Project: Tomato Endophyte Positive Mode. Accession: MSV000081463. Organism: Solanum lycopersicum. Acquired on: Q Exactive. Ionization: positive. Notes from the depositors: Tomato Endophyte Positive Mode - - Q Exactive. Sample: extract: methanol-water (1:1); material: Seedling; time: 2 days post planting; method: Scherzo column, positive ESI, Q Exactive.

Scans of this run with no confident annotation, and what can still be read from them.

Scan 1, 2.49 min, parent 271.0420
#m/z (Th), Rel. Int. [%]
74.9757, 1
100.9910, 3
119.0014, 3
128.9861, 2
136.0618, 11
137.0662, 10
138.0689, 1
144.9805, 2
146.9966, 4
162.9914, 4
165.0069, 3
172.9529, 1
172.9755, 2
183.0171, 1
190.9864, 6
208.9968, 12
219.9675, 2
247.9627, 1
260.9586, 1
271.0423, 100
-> Best ion formula, uncertain: C9H12NaO8+. This ion alone may not settle the call.

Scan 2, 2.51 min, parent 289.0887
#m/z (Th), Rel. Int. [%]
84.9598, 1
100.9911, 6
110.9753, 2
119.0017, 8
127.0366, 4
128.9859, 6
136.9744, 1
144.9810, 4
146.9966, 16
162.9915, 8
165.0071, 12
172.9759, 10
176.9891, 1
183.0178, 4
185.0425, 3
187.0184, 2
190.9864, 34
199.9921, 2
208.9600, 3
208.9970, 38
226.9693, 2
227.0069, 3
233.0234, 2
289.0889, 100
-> Best ion formula, uncertain: C10H18NaO8+. A better scan would help confirm this.

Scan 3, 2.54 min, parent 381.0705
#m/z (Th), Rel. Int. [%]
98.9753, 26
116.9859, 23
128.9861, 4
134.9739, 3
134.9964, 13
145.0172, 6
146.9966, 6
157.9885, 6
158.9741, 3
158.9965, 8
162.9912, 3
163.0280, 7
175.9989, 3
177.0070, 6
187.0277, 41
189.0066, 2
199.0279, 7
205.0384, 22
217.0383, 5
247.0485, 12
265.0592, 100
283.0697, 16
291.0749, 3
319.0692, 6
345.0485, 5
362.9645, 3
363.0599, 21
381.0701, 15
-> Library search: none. Candidate ion formulas, none certain: C11H17N4O9S+ (score 0.37, explains 100%). Neutral losses: H2O to 363.0599, C6H8O6 to 205.0384.

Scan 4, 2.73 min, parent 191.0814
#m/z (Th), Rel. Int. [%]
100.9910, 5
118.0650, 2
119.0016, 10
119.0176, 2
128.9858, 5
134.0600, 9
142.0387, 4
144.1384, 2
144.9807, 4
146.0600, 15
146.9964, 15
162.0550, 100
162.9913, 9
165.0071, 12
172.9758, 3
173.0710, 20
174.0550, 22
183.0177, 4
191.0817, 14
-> Best ion formula, uncertain: C10H11N2O2+. May be an in-source fragment. (p = 0.71).
Annotated peaks: 134.0600 = C8H8NO+ loss of C2H3NO; 146.0600 = C9H8NO+ loss of CH3NO; 162.0550 = C9H8NO2+ loss of CH3N; 173.0710 = C10H9N2O+ loss of H2O; 174.0550 = C10H8NO2+ loss of NH3; 191.0817 = precursor

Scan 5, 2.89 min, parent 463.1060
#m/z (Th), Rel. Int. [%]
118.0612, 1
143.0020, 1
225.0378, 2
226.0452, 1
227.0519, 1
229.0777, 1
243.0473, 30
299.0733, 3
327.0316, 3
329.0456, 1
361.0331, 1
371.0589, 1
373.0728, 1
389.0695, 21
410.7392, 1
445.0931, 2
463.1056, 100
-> Best ion formula, uncertain: C16H24NaO14+. (p = 0.81).
Annotated peaks: 225.0378 = C8H10NaO6+; 243.0473 = C8H12NaO7+; 299.0733 = C11H16NaO8+ loss of C5H8O6; 327.0316 = C11H12NaO10+ loss of C5H12O4; 389.0695 = C13H18NaO12+ loss of C3H6O2; 463.1056 = precursor

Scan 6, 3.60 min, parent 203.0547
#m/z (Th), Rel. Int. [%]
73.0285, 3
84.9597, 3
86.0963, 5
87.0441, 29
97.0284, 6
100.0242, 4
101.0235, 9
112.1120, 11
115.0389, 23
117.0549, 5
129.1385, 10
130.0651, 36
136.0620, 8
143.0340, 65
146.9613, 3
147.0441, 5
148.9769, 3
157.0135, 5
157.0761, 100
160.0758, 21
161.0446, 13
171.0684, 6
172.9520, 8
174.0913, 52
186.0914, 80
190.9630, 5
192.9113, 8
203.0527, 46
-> Best ion formula, uncertain: C8H11O6+. This spectrum alone may not be enough to confirm it. Much of the strong signal is not assigned to this ion.

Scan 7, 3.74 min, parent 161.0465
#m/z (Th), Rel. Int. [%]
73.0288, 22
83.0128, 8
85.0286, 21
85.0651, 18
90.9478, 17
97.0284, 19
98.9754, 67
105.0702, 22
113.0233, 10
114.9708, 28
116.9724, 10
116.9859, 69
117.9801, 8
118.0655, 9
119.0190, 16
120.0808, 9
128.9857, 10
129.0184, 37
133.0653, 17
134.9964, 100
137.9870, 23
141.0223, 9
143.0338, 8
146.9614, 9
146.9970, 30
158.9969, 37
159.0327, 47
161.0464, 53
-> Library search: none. No confident formula. By mass alone: 129.0184 C5H5O4+, 97.0284 C5H5O2+, 85.0651 C5H9O+, 85.0286 C4H5O2+, 83.0128 C4H3O2+, 73.0288 C3H5O2+.

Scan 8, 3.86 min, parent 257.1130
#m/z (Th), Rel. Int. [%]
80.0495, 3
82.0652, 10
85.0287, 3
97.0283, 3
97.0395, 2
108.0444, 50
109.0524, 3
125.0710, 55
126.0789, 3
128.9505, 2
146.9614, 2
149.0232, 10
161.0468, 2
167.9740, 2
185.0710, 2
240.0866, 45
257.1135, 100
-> Tentatively 1-(beta-Ribofuranosyl)-1,4-dihydronicotinamide, NC(=O)C1=CN(C2OC(CO)C(O)C2O)C=CC1 (C11H16N2O5, [M+H]+). (p = 0.57).
Possible structures for C11H16N2O5 [M+H]+ (probability): 57% 1-(beta-Ribofuranosyl)-1,4-dihydronicotinamide, NC(=O)C1=CN(C2OC(CO)C(O)C2O)C=CC1; 3% NC(=O)C1=CN(C2(O)COC(CO)C2O)C=CC1; 40% other
Annotated peaks: 80.0495 = C5H6N+ loss of C6H11NO5; 82.0652 = C5H8N+ loss of C6H9NO5; 85.0287 = C4H5O2+ loss of C7H12N2O3; 97.0283 = C5H5O2+ loss of C6H12N2O3; 108.0444 = C6H6NO+ loss of C5H11NO4; 125.0710 = C6H9N2O+ loss of C5H8O4; 149.0232 = C8H5O3+ loss of C3H12N2O2; 185.0710 = C11H9N2O+ loss of H8O4; 240.0866 = C11H14NO5+ loss of NH3; 257.1135 = precursor

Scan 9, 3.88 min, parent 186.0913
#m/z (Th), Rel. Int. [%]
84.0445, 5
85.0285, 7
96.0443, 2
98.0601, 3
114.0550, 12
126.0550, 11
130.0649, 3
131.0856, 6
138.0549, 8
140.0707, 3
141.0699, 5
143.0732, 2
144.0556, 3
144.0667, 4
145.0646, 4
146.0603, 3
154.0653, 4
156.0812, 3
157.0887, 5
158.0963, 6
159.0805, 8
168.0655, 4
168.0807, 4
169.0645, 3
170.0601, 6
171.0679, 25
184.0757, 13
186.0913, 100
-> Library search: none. No confident formula. Neutral losses: H2O to 168.0807, HCN to 159.0805, CO to 158.0963, CH3NO to 141.0699. By mass alone: 158.0963 C11H12N+, 156.0812 C11H10N+, 144.0556 C8H6N3+, 141.0699 C11H9+, 131.0856 C10H11+, 130.0649 C9H8N+.

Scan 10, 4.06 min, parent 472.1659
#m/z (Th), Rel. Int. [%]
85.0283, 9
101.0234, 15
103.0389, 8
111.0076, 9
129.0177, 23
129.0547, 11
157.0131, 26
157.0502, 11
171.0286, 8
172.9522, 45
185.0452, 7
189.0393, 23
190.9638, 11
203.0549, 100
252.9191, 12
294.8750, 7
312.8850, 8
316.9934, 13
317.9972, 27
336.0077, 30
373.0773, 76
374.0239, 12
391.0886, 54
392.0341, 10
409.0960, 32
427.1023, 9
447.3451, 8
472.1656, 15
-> Ion C17H30NO14+, likely [M+NH4]+ of C17H26O14; structure open. (p = 0.81).
Annotated peaks: 85.0283 = C4H5O2+; 101.0234 = C4H5O3+; 103.0389 = C4H7O3+; 111.0076 = C5H3O3+; 129.0177 = C5H5O4+; 129.0547 = C6H9O3+; 157.0131 = C6H5O5+; 157.0502 = C7H9O4+; 171.0286 = C7H7O5+; 185.0452 = C8H9O5+; 189.0393 = C7H9O6+; 203.0549 = C8H11O6+; 373.0773 = C15H17O11+ loss of C2H13NO3; 391.0886 = C15H19O12+ loss of C2H11NO2; 409.0960 = C15H21O13+ loss of C2H9NO; 472.1656 = precursor

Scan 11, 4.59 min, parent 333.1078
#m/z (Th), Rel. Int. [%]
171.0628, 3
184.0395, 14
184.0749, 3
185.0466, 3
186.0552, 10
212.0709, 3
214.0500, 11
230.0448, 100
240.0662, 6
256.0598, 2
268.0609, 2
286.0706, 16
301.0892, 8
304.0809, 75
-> Best ion formula, uncertain: C16H17N2O6+. A better scan would help confirm this. (p = 0.83).
Possible structures for C16H16N2O6 [M+H]+ (probability): 11% Desidustat, O=C(O)CNC(=O)c1c(O)c2ccccc2n(OCC2CC2)c1=O; 3% O=C(O)CCC1(C(=O)O)NC(C(=O)O)Cc2c1[nH]c1ccccc21; 86% other
Annotated peaks: 184.0395 = C11H6NO2+ loss of C5H11NO4; 186.0552 = C11H8NO2+ loss of C5H9NO4; 214.0500 = C12H8NO3+ loss of C4H9NO3; 230.0448 = C12H8NO4+ loss of C4H9NO2; 240.0662 = C14H10NO3+ loss of C2H7NO3; 286.0706 = C15H12NO5+ loss of CH5NO; 304.0809 = C15H14NO6+ loss of CH3N

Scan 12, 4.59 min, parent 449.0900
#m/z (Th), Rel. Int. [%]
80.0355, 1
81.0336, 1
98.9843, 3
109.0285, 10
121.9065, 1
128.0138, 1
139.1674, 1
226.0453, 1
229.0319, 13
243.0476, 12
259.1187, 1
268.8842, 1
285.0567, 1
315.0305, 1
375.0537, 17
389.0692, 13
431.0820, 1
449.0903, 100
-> Best ion formula, uncertain: C15H22NaO14+. (p = 0.70).
Annotated peaks: 81.0336 = C5H5O+; 109.0285 = C6H5O2+; 229.0319 = C7H10NaO7+; 243.0476 = C8H12NaO7+; 259.1187 = C12H19O6+ loss of C3H3NaO8; 375.0537 = C12H16NaO12+ loss of C3H6O2; 389.0692 = C13H18NaO12+ loss of C2H4O2; 449.0903 = precursor

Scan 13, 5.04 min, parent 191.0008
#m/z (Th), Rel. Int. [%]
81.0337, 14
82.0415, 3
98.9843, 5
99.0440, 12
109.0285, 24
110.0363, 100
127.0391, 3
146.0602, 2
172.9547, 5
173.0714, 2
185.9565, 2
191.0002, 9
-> Tentatively Dobesilic acid, O=S(=O)(O)c1cc(O)ccc1O (C6H6O5S, [M+H]+). (p = 0.52).
Possible structures for C6H6O5S [M+H]+ (probability): 52% Dobesilic acid, O=S(=O)(O)c1cc(O)ccc1O; 12% 3,5-dihydroxybenzenesulfonic acid, O=S(=O)(O)c1cc(O)cc(O)c1; 5% 3,4-dihydroxybenzenesulfonic acid, O=S(=O)(O)c1ccc(O)c(O)c1; 31% other
Annotated peaks: 81.0337 = C5H5O+ loss of CH2O4S; 99.0440 = C5H7O2+ loss of CO3S; 109.0285 = C6H5O2+ loss of H2O3S; 110.0363 = C6H6O2+•; 191.0002 = precursor

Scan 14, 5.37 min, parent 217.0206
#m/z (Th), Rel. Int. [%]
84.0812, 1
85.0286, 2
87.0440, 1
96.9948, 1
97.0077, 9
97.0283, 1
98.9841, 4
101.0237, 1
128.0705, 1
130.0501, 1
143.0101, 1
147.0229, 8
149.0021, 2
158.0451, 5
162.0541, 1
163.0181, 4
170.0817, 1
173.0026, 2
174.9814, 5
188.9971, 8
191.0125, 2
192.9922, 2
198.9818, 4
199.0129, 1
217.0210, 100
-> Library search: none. No confident formula. By mass alone: 101.0237 C4H5O3+, 97.0283 C5H5O2+, 85.0286 C4H5O2+.

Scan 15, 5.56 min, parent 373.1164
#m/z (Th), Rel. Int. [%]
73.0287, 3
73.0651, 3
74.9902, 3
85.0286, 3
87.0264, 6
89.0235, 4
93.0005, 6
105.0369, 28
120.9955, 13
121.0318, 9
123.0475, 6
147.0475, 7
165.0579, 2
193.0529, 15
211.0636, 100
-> Ion C13H25O10S+, likely [M+H]+ of C13H24O10S; structure open. (p = 0.82).
Annotated peaks: 87.0264 = C4H7S+; 93.0005 = C2H5O2S+; 105.0369 = C4H9OS+; 120.9955 = C3H5O3S+; 121.0318 = C4H9O2S+; 123.0475 = C4H11O2S+; 147.0475 = C6H11O2S+; 193.0529 = C7H13O4S+ loss of C6H12O6; 211.0636 = C7H15O5S+ loss of C6H10O5

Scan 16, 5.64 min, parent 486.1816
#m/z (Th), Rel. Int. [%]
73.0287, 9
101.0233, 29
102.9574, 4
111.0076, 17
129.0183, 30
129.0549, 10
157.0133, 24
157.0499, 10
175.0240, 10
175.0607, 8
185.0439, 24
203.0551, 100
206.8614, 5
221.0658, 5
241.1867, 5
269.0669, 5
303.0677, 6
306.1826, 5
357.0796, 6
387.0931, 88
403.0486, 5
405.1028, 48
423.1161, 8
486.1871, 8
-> Ion C18H32NO14+, likely [M+NH4]+ of C18H28O14; structure open. (p = 0.86).
Annotated peaks: 73.0287 = C3H5O2+; 101.0233 = C4H5O3+; 111.0076 = C5H3O3+; 129.0183 = C5H5O4+; 129.0549 = C6H9O3+; 157.0133 = C6H5O5+; 157.0499 = C7H9O4+; 175.0240 = C6H7O6+; 175.0607 = C7H11O5+; 185.0439 = C8H9O5+; 203.0551 = C8H11O6+; 221.0658 = C8H13O7+; 387.0931 = C16H19O11+ loss of C2H13NO3; 405.1028 = C16H21O12+ loss of C2H11NO2; 486.1871 = precursor

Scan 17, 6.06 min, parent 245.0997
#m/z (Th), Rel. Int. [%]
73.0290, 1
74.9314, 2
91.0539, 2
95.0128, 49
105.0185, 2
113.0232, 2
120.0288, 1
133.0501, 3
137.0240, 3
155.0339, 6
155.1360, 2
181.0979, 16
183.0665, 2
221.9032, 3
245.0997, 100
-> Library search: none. No confident formula.

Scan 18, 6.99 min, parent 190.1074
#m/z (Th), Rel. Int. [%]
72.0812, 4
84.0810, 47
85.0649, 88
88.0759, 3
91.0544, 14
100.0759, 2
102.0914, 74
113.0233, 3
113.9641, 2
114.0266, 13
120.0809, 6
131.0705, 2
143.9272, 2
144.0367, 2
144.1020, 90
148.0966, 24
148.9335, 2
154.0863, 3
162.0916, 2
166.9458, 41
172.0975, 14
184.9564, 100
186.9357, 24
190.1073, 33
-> Composition C8H16NO4+; not identified further. (p = 1.00).
Annotated peaks: 84.0810 = C5H10N+ loss of C3H6O4; 85.0649 = C5H9O+ loss of C3H7NO3; 91.0544 = C7H7+ loss of CH9NO4; 102.0914 = C5H12NO+ loss of C3H4O3; 144.1020 = C7H14NO2+ loss of CH2O2; 148.0966 = C6H14NO3+ loss of C2H2O; 172.0975 = C8H14NO3+ loss of H2O; 190.1073 = precursor

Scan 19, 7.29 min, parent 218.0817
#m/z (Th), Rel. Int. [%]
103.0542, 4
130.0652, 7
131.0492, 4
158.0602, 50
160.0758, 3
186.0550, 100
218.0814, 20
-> Ion C12H12NO3+, likely [M+H]+ of C12H11NO3; structure open. (p = 0.86).
Annotated peaks: 130.0652 = C9H8N+ loss of C3H4O3; 131.0492 = C9H7O+ loss of C3H5NO2; 158.0602 = C10H8NO+ loss of C2H4O2; 186.0550 = C11H8NO2+ loss of CH4O; 218.0814 = precursor
